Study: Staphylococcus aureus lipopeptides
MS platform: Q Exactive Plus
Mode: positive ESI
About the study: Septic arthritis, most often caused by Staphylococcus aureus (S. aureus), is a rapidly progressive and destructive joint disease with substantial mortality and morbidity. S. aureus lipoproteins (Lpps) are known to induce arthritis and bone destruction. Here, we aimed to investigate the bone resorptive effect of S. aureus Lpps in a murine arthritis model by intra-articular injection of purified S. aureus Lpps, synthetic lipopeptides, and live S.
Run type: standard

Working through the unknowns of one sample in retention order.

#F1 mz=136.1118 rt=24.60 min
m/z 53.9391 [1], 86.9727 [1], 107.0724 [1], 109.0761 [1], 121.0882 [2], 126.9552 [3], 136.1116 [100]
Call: Ion formula C9H14N+; adduct and structure open.

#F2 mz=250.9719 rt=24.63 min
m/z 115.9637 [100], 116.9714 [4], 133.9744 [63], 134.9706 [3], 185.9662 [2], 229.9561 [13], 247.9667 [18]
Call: Likely inorganic or metal-containing ion.

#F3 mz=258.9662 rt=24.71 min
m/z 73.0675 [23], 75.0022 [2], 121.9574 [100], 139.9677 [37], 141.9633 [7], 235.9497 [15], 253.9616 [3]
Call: Likely inorganic or metal-containing ion.

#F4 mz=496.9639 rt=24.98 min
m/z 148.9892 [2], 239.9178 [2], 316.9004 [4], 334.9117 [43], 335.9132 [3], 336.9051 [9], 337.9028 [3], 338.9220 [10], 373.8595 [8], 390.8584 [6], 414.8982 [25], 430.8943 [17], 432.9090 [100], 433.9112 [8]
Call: Likely inorganic or metal-containing ion.

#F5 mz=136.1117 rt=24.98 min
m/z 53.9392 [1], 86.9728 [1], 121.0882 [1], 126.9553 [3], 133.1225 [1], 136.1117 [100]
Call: Ion formula C9H14N+; adduct and structure open.

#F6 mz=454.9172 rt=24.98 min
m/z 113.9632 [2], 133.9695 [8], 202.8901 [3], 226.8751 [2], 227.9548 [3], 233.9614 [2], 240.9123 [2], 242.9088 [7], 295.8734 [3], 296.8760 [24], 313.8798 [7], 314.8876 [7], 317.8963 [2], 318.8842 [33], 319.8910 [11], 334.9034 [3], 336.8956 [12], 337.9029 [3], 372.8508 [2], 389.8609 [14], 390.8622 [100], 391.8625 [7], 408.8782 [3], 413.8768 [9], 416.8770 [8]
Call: Likely inorganic or metal-containing ion.

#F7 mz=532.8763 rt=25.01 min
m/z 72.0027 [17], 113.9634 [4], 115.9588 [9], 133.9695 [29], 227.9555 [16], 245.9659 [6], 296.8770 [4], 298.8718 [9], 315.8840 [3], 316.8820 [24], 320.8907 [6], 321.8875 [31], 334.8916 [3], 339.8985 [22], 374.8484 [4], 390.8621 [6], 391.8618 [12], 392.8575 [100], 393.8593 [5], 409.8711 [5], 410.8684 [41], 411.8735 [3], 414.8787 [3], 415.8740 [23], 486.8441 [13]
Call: Likely inorganic or metal-containing ion.
